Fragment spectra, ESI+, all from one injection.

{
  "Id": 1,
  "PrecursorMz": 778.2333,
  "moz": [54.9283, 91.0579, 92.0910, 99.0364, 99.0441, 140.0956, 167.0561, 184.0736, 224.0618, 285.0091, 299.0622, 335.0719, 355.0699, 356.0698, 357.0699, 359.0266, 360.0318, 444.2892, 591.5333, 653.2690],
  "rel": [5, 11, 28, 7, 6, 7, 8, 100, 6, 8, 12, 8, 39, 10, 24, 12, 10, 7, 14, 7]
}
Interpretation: Likely siloxane background ion. A better scan would help confirm this. RT 16.0 min.

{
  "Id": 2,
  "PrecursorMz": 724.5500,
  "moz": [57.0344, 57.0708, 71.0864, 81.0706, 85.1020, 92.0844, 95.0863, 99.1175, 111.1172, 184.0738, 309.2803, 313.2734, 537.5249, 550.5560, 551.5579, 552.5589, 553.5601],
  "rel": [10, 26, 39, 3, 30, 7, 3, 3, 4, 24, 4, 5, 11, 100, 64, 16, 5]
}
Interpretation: Formula candidates: C45H74NO6+ 0.71. Under C45H74NO6+: peaks explained: 551.5579 C40H71+, 537.5249 C35H69O3+, 309.2803 C20H37O2+, 85.1020 C6H13+, 71.0864 C5H11+, 57.0708 C4H9+, 57.0344 C3H5O+. RT 16.1 min.

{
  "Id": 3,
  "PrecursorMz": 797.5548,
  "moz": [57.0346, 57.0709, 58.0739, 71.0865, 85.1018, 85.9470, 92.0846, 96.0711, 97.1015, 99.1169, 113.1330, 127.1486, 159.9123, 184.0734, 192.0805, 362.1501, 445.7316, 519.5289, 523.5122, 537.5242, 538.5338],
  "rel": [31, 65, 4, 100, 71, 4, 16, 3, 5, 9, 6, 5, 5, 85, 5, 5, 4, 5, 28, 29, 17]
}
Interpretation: Low-mass fragments fit 113.1330 C8H17+, 99.1169 C7H15+, 85.1018 C6H13+, 71.0865 C5H11+. RT 16.3 min.

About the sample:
Sample origin: Theonella swinhoei
Acquired on: Q Exactive
Preparation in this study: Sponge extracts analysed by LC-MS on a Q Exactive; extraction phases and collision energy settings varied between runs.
Extract: 2-phase extraction
Data set: Theonella swinhoei (white chemotype)
